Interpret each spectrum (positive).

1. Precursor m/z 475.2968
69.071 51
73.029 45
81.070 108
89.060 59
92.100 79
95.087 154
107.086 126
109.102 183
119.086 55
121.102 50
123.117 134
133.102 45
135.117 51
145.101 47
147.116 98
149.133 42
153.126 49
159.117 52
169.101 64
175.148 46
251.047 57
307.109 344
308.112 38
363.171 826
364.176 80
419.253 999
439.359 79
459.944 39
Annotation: By mass alone: 159.117 C12H15+, 135.117 C10H15+, 123.117 C9H15+, 121.102 C9H13+, 119.086 C9H11+, 109.102 C8H13+, 107.086 C8H11+, 89.060 C4H9O2+, 81.070 C6H9+, 69.071 C5H9+. Formula: undetermined. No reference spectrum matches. Eluted at 23.2 min.

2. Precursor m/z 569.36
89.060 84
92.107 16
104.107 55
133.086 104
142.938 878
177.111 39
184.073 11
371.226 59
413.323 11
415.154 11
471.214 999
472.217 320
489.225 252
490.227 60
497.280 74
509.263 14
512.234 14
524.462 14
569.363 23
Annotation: By mass alone: 104.107 C5H14NO+, 89.060 C4H9O2+. Formula: undetermined. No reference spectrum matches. Eluted at 23.2 min.

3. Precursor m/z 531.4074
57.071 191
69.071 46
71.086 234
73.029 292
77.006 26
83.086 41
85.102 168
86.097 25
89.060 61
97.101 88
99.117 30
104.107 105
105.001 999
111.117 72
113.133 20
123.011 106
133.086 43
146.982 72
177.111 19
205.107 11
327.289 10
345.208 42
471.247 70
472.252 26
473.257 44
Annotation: By mass alone: 111.117 C8H15+, 104.107 C5H14NO+, 97.101 C7H13+, 89.060 C4H9O2+, 85.102 C6H13+, 73.029 C3H5O2+, 71.086 C5H11+, 57.071 C4H9+. Formula: undetermined. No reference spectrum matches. Eluted at 23.2 min.

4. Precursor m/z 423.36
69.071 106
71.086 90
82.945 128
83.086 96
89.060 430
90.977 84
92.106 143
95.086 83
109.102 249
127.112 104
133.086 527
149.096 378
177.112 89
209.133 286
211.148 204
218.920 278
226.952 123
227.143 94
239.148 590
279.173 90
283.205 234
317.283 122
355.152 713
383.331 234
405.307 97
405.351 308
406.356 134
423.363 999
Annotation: By mass alone: 149.096 C10H13O+, 133.086 C6H13O3+, 127.112 C8H15O+, 109.102 C8H13+, 95.086 C7H11+, 89.060 C4H9O2+, 83.086 C6H11+, 71.086 C5H11+, 69.071 C5H9+. Often a marker: 133.086 (polyethylene glycol unit), 89.060 (polyethylene glycol unit); isomers are possible. Formula: undetermined. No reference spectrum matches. Eluted at 23.2 min.

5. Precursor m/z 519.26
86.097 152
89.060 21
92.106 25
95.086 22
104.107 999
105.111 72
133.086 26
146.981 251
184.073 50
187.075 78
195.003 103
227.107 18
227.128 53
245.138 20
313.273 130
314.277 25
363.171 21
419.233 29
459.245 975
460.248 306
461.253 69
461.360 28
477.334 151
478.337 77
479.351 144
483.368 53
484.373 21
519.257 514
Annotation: By mass alone: 104.107 C5H14NO+, 86.097 C5H12N+. Often a marker: 104.107 (choline); isomers are possible. Formula: undetermined. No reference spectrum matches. Eluted at 23.3 min.

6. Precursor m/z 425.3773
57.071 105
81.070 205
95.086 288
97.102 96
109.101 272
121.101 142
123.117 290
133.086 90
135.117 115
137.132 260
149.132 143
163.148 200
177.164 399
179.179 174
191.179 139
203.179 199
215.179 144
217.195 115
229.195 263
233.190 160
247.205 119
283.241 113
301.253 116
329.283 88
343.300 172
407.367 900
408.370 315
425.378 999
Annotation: By mass alone: 137.132 C10H17+, 135.117 C10H15+, 133.086 C6H13O3+, 123.117 C9H15+, 121.101 C9H13+, 109.101 C8H13+, 97.102 C7H13+, 95.086 C7H11+, 81.070 C6H9+, 57.071 C4H9+. Formula: undetermined. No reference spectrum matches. Eluted at 23.3 min.

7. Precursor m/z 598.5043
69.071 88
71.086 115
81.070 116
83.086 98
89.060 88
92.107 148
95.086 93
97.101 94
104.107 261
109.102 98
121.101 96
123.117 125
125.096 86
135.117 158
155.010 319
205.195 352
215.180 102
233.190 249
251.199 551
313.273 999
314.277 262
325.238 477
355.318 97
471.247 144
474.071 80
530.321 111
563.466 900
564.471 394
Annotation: By mass alone: 135.117 C10H15+, 125.096 C8H13O+, 123.117 C9H15+, 121.101 C9H13+, 109.102 C8H13+, 104.107 C5H14NO+, 97.101 C7H13+, 95.086 C7H11+, 89.060 C4H9O2+, 83.086 C6H11+, 81.070 C6H9+, 71.086 C5H11+, 69.071 C5H9+. Often a marker: 104.107 (choline); isomers are possible. Formula: undetermined. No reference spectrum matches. Eluted at 23.3 min.

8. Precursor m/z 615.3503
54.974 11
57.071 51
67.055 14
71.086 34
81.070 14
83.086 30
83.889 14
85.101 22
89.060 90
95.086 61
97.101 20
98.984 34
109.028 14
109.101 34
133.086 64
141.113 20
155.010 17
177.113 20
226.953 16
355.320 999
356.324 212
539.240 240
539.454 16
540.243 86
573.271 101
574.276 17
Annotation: By mass alone: 133.086 C6H13O3+, 95.086 C7H11+, 89.060 C4H9O2+, 57.071 C4H9+. Formula: undetermined. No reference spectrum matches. Eluted at 23.3 min.

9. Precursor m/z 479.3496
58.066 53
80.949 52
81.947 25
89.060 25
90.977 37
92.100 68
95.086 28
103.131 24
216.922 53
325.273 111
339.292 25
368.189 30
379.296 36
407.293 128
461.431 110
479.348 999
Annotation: By mass alone: 95.086 C7H11+, 89.060 C4H9O2+, 58.066 C3H8N+. Often a marker: 89.060 (polyethylene glycol unit); isomers are possible. Formula: undetermined. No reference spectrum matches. Eluted at 23.3 min.

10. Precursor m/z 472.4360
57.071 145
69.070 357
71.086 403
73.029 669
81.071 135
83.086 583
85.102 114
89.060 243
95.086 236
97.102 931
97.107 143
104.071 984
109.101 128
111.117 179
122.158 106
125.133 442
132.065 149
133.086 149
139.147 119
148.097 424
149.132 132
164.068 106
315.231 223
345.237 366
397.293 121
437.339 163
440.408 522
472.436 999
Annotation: By mass alone: 149.132 C11H17+, 148.097 C6H14NO3+, 125.133 C9H17+, 111.117 C8H15+, 109.101 C8H13+, 104.071 C4H10NO2+, 97.102 C7H13+, 95.086 C7H11+, 89.060 C4H9O2+, 85.102 C6H13+, 83.086 C6H11+, 81.071 C6H9+, 73.029 C3H5O2+, 71.086 C5H11+, 69.070 C5H9+, 57.071 C4H9+. Often a marker: 89.060 (polyethylene glycol unit); isomers are possible. Formula: undetermined. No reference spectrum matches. Eluted at 23.3 min.

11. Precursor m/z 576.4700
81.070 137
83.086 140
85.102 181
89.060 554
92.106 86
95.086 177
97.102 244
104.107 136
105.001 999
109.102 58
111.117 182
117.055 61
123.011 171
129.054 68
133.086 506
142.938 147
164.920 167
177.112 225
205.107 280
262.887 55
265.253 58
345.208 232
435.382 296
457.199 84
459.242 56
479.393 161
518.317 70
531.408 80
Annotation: By mass alone: 117.055 C5H9O3+, 111.117 C8H15+, 109.102 C8H13+, 104.107 C5H14NO+, 97.102 C7H13+, 95.086 C7H11+, 89.060 C4H9O2+, 85.102 C6H13+, 83.086 C6H11+, 81.070 C6H9+. Often a marker: 89.060 (polyethylene glycol unit); isomers are possible. Formula: undetermined. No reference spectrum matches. Eluted at 23.3 min.

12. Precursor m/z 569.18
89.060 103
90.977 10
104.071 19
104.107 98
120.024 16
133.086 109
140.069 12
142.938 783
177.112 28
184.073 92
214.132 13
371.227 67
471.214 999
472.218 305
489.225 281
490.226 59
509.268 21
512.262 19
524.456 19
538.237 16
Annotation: By mass alone: 104.107 C5H14NO+, 89.060 C4H9O2+. Formula: undetermined. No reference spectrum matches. Eluted at 23.3 min.

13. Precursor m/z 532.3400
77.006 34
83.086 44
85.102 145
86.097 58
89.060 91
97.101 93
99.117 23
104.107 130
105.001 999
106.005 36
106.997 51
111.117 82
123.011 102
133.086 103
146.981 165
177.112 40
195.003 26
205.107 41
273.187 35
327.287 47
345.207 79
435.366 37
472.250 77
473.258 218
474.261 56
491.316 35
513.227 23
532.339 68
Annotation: By mass alone: 111.117 C8H15+, 104.107 C5H14NO+, 97.101 C7H13+, 89.060 C4H9O2+, 86.097 C5H12N+, 85.102 C6H13+. Formula: undetermined. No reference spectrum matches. Eluted at 23.4 min.

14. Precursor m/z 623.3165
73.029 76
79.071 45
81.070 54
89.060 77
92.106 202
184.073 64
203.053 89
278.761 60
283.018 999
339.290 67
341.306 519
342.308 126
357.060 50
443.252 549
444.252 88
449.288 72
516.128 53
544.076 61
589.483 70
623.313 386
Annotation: By mass alone: 89.060 C4H9O2+, 81.070 C6H9+. Formula: undetermined. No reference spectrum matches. Eluted at 23.4 min.

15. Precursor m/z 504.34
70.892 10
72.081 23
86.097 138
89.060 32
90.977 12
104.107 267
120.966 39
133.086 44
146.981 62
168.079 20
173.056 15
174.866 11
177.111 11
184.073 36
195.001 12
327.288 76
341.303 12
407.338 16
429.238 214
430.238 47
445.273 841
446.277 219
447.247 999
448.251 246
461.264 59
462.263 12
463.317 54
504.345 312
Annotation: By mass alone: 104.107 C5H14NO+, 86.097 C5H12N+. Often a marker: 104.107 (choline); isomers are possible. Formula: undetermined. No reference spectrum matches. Eluted at 23.5 min.

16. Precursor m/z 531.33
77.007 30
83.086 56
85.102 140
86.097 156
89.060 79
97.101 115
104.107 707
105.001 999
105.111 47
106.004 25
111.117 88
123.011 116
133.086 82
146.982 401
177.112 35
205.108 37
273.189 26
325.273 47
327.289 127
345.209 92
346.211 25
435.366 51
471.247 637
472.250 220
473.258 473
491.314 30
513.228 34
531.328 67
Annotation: By mass alone: 111.117 C8H15+, 104.107 C5H14NO+, 97.101 C7H13+, 89.060 C4H9O2+, 86.097 C5H12N+, 85.102 C6H13+, 83.086 C6H11+. Often a marker: 104.107 (choline), 86.097 (leucine or isoleucine immonium); isomers are possible. Formula: undetermined. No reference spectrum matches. Eluted at 23.5 min.

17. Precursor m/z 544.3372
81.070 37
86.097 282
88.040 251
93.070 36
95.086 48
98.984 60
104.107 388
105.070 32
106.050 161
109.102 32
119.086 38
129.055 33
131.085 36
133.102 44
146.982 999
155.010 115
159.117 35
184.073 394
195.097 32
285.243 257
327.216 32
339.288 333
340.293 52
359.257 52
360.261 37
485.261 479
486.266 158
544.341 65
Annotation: By mass alone: 106.050 C3H8NO3+, 104.107 C5H14NO+, 88.040 C3H6NO2+, 86.097 C5H12N+. Often a marker: 104.107 (choline); isomers are possible. Formula: undetermined. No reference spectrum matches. Eluted at 23.5 min.

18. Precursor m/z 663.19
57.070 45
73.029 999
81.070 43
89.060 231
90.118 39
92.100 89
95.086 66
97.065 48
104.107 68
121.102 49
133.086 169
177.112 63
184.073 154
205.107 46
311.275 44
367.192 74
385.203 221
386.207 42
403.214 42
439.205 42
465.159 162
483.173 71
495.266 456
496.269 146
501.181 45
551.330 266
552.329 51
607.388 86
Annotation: By mass alone: 104.107 C5H14NO+, 95.086 C7H11+, 89.060 C4H9O2+, 73.029 C3H5O2+. Often a marker: 89.060 (polyethylene glycol unit); isomers are possible. Formula: undetermined. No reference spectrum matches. Eluted at 23.6 min.

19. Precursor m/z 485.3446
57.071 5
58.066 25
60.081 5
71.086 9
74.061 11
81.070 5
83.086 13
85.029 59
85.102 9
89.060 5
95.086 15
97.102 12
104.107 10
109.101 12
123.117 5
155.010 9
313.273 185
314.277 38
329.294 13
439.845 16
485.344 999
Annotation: By mass alone: 109.101 C8H13+, 104.107 C5H14NO+, 97.102 C7H13+, 95.086 C7H11+, 85.029 C4H5O2+, 83.086 C6H11+, 74.061 C3H8NO+, 58.066 C3H8N+. Often a marker: 85.029 (the acylcarnitine marker); isomers are possible. Formula: undetermined. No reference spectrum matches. Eluted at 23.6 min.

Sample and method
Organism: Theonella swinhoei
MS platform: Q Exactive
Preparation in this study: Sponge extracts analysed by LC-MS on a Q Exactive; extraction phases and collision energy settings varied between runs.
Data set: Theonella swinhoei (white chemotype)
